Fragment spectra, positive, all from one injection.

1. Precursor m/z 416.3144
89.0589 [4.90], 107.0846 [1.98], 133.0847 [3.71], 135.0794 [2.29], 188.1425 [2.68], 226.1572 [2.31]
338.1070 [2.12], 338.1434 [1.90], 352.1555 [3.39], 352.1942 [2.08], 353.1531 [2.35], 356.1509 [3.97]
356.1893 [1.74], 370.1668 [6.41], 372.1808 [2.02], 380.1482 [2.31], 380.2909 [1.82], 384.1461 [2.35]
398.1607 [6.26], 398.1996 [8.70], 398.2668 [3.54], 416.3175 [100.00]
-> Mass differences fit 2 H2O to 380.2909. By mass alone: 135.0794 C9H11O+, 133.0847 C6H13O3+, 107.0846 C8H11+, 89.0589 C4H9O2+. Often a marker: 133.0847 (polyethylene glycol unit), 89.0589 (polyethylene glycol unit); isomers are possible. Eluted at 5.4 min.

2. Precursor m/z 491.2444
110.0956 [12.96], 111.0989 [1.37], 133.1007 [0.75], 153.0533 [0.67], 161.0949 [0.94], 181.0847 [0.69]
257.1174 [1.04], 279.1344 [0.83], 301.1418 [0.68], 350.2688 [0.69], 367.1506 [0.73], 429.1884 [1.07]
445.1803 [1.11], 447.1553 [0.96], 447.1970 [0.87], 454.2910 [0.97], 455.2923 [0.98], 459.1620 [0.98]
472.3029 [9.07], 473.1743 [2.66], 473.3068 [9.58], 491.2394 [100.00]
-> By mass alone: 153.0533 C8H9O3+, 133.1007 C10H13+, 110.0956 C7H12N+. Eluted at 5.4 min.

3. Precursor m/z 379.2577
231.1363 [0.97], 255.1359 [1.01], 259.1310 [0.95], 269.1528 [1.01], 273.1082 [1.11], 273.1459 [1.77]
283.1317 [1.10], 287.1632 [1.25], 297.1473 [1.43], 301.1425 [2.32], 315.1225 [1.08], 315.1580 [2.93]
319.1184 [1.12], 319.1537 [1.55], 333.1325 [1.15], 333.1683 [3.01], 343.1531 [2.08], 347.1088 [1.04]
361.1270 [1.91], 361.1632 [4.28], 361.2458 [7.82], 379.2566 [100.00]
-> Tentative composition C21H35N2O4+. Another ion of the same compound would help confirm this. Eluted at 5.4 min.

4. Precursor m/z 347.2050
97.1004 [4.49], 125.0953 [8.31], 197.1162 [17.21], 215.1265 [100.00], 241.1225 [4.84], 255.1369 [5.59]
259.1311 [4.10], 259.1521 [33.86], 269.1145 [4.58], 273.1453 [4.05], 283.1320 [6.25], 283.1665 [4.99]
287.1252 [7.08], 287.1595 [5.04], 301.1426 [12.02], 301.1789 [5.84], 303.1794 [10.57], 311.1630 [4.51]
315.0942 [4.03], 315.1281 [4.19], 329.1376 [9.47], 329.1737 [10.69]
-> Likely formula C17H30O7 ([M+H]+, ion C17H31O7+). This scan alone may not settle the call. Confidence 0.81. Eluted at 5.5 min.
Assigned peaks: 259.1521 C13H23O5+; 259.1311 C16H19O3+; 215.1265 C11H19O4+; 197.1162 C11H17O3+; 125.0953 C8H13O+; 97.1004 C7H13+
Candidates, with the chance of each: 1,4,7,10,13-pentaoxacyclodocosane-14,22-dione, O=C1CCCCCCCC(=O)OCCOCCOCCOCCO1 as [M+H]+, p=44%; bis[2-(2-hydroxyethoxy)ethyl] nonanedioate, O=C(CCCCCCCC(=O)OCCOCCO)OCCOCCO as [M+H-H2O]+, p=9%; not listed, p=47%

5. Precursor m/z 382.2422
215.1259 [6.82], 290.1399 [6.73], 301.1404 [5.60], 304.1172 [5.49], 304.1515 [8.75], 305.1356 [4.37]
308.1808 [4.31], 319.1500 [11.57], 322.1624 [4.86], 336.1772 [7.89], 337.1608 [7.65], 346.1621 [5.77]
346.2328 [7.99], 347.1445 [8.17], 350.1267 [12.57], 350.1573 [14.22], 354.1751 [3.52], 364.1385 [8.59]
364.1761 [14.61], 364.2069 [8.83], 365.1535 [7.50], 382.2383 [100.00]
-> Unknown. Eluted at 5.5 min.

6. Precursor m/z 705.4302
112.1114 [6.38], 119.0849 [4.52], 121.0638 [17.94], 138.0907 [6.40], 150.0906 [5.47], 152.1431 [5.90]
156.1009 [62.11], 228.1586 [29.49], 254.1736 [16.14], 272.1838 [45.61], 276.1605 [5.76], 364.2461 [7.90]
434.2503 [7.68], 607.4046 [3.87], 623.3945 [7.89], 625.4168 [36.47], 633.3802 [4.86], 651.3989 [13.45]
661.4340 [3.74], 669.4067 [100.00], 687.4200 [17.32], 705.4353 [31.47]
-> Mass differences fit 2 H2O to 669.4067. By mass alone: 156.1009 C8H14NO2+, 150.0906 C9H12NO+, 138.0907 C8H12NO+, 121.0638 C8H9O+, 112.1114 C7H14N+. Eluted at 5.7 min.

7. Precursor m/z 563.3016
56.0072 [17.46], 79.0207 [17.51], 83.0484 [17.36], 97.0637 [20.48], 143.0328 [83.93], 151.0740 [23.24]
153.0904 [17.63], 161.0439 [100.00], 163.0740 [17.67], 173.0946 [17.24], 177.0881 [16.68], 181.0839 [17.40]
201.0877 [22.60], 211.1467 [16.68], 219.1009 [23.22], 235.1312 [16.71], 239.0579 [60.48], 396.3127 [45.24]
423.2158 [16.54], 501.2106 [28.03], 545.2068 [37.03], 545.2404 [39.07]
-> Likely formula C25H48O12 ([M+Na]+, ion C25H48NaO12+). Another ion of the same compound would help confirm this. Confidence 0.85. Eluted at 6.0 min.
Assigned peaks: 423.2158 C17H36NaO10+; 235.1312 C14H19O3+; 219.1009 C13H15O3+; 211.1467 C16H19+; 181.0839 C10H13O3+; 177.0881 C9H14NaO2+; 173.0946 C12H13O+; 163.0740 C10H11O2+; 161.0439 C6H9O5+; 153.0904 C9H13O2+; 151.0740 C9H11O2+; 143.0328 C6H7O4+; 97.0637 C6H9O+; 83.0484 C5H7O+

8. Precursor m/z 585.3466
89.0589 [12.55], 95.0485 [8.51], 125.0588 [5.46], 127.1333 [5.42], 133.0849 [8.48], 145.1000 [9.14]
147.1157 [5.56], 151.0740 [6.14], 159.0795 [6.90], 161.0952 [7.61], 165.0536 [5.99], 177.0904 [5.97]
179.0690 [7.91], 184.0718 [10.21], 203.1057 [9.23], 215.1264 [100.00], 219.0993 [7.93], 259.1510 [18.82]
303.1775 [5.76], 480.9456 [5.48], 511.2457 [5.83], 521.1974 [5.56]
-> Tentative composition C27H53O13+. Confidence 0.58. Eluted at 6.0 min.
Assigned peaks: 303.1775 C15H27O6+; 219.0993 C13H15O3+; 215.1264 C11H19O4+; 203.1057 C13H15O2+; 184.0718 C9H12O4+•; 179.0690 C10H11O3+; 177.0904 C11H13O2+; 165.0536 C9H9O3+; 161.0952 C11H13O+; 159.0795 C11H11O+; 151.0740 C9H11O2+; 147.1157 C11H15+; 145.1000 C11H13+; 133.0849 C6H13O3+; 125.0588 C7H9O2+; 95.0485 C6H7O+; 89.0589 C4H9O2+
Candidates for C27H52O13 [M+H]+, with the chance of each: C#CCOCCOCCOCCOCCOCCOCCOCCOCCOCCOCCOCCOCCO, p=38%; not listed, p=62%

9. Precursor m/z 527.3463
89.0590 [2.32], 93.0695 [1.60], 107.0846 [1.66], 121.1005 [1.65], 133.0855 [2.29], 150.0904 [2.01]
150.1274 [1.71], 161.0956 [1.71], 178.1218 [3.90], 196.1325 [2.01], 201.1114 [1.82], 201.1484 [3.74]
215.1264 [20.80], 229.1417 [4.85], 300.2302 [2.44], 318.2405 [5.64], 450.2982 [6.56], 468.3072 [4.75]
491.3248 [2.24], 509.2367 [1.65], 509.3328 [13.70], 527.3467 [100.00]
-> Tentative composition C31H47N2O5+. Confidence 0.81. Eluted at 6.0 min.
Assigned peaks: 527.3467 C31H47N2O5+ (precursor); 509.3328 C31H45N2O4+; 491.3248 C31H43N2O3+; 468.3072 C29H42NO4+; 450.2982 C29H40NO3+; 318.2405 C20H32NO2+; 300.2302 C20H30NO+; 229.1417 C12H21O4+; 215.1264 C11H19O4+; 201.1114 C10H17O4+; 196.1325 C11H18NO2+; 178.1218 C11H16NO+; 161.0956 C11H13O+; 150.1274 C10H16N+; 150.0904 C9H12NO+; 121.1005 C9H13+; 107.0846 C8H11+; 93.0695 C7H9+

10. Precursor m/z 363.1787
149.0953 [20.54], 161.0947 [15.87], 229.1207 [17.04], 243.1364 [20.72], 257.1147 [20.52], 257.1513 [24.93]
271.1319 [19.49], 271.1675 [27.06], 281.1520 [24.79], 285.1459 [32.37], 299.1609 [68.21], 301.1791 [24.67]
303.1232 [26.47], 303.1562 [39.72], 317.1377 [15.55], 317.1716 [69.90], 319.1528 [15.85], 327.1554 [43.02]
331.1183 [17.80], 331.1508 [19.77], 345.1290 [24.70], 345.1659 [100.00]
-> Mass differences fit H2O to 345.1659, 2 H2O to 327.1554, CH2O2 to 317.1716, CH2O2 + H2O to 299.1609. By mass alone: 149.0953 C10H13O+. Eluted at 6.2 min.

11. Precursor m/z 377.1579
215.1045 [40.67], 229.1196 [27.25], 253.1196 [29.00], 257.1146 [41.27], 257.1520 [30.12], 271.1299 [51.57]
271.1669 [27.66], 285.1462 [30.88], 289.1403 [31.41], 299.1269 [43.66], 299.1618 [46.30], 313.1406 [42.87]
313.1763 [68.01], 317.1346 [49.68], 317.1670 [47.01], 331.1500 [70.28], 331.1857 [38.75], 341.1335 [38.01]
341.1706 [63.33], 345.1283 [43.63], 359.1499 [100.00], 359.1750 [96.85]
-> Mass differences fit C2H4O2 to 317.1346, CH2O2 + H2O to 313.1406, C6H10O5 to 215.1045. Eluted at 6.4 min.

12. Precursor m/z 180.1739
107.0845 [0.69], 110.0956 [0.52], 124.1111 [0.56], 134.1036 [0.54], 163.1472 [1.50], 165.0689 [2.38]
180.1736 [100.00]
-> Composition C12H22N+; not identified further. Confidence 1.00. Eluted at 6.4 min.
Assigned peaks: 180.1736 C12H22N+ (precursor); 163.1472 C12H19+; 124.1111 C8H14N+; 110.0956 C7H12N+; 107.0845 C8H11+

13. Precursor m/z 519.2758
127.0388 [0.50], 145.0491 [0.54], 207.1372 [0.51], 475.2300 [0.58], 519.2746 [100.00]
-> Likely formula C23H44O11 ([M+Na]+, ion C23H44NaO11+). Another ion of the same compound would help confirm this. Confidence 0.74. Eluted at 6.5 min.
Assigned peaks: 519.2746 C23H44NaO11+ (precursor); 207.1372 C13H19O2+; 145.0491 C6H9O4+; 127.0388 C6H7O3+

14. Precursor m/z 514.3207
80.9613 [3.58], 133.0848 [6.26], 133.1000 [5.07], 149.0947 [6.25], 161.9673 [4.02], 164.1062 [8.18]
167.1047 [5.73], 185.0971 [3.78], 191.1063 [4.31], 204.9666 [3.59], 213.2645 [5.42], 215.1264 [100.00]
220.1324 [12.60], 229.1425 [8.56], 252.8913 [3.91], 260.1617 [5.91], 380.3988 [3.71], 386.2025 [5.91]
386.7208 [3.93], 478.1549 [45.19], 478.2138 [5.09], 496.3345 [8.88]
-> Likely formula C23H44O11 ([M+NH4]+, ion C23H48NO11+). This scan alone may not settle the call. Confidence 0.92. Eluted at 6.5 min.
Assigned peaks: 229.1425 C12H21O4+; 220.1324 C13H18NO2+; 215.1264 C11H19O4+; 191.1063 C12H15O2+; 167.1047 C10H15O2+; 164.1062 C10H14NO+; 149.0947 C10H13O+; 133.1000 C10H13+; 133.0848 C6H13O3+

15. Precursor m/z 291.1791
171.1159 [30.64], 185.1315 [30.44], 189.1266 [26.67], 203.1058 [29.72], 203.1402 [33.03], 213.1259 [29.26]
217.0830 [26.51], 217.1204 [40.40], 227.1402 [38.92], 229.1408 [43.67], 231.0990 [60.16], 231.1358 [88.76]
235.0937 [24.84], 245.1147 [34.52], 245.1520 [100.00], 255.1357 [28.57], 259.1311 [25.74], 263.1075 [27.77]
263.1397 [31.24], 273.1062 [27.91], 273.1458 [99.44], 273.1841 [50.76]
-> Composition C14H27O6+; not identified further. This scan alone may not settle the call. Eluted at 6.5 min.

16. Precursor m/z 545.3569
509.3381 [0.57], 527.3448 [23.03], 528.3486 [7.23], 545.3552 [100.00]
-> Tentative composition C31H49N2O6+. Confidence 0.60. Eluted at 6.5 min.
Assigned peaks: 545.3552 C31H49N2O6+ (precursor); 527.3448 C31H47N2O5+

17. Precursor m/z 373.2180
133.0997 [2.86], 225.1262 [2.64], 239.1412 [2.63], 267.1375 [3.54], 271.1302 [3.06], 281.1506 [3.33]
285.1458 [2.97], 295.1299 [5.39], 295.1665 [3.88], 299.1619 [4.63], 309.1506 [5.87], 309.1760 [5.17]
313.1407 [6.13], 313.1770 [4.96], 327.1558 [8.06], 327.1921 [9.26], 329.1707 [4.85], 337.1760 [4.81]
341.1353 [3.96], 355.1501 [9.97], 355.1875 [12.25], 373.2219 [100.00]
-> Reads as calcium adduct ion (CaC17H37N2O2S+). Confidence 0.64. Eluted at 6.6 min.

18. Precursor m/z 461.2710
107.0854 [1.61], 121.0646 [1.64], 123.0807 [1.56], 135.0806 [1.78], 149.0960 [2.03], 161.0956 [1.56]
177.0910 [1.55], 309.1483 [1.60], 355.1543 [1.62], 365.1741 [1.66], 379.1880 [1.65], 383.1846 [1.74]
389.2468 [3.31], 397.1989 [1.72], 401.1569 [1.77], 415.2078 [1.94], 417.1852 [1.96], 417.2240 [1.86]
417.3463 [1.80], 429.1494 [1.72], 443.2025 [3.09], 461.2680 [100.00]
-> Tentative composition C21H42NaO9+. This scan alone may not settle the call. Eluted at 6.8 min.

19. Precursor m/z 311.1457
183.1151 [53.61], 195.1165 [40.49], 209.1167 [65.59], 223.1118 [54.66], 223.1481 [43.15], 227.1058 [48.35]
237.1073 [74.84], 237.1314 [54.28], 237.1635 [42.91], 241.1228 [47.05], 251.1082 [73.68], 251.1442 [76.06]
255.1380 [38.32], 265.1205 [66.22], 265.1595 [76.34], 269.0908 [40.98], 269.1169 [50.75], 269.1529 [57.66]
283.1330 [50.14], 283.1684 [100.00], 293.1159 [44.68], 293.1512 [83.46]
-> No annotation. Eluted at 6.8 min.

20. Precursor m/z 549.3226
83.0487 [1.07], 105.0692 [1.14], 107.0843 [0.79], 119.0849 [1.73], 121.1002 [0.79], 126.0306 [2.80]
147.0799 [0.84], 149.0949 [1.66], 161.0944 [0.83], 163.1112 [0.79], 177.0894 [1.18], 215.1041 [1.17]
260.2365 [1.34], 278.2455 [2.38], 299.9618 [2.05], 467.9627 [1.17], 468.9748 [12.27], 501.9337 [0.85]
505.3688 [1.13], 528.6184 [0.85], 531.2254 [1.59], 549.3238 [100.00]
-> Composition C25H50NaO11+; not identified further. Another ion of the same compound would help confirm this. Eluted at 6.9 min.

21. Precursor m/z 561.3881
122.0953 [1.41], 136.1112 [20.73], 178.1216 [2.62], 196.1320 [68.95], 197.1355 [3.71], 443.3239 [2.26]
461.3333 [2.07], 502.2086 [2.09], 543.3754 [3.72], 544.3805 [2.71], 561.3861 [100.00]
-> Ranked ion formulas (unconfirmed): C32H53N2O6+ (score 0.90, explains 79%). Top candidate: [M+H]+ of C32H52N2O6. Assuming C32H53N2O6+: fragments: 543.3754 C32H51N2O5+, 196.1320 C11H18NO2+, 136.1112 C9H14N+. Eluted at 7.0 min.

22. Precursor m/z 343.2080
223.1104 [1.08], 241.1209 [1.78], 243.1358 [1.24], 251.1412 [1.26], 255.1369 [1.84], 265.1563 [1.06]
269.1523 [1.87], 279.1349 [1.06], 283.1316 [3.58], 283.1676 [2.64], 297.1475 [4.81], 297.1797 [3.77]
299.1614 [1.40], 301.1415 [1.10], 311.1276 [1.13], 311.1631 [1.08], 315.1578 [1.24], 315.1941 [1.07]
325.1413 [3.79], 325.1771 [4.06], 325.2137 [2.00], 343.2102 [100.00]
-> Reads as calcium adduct ion (CaC16H35N2OS+). Confidence 0.68. Eluted at 7.2 min.

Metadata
Source given for the study: environmental samples
Acquired on: LTQ Orbitrap Elite
Material: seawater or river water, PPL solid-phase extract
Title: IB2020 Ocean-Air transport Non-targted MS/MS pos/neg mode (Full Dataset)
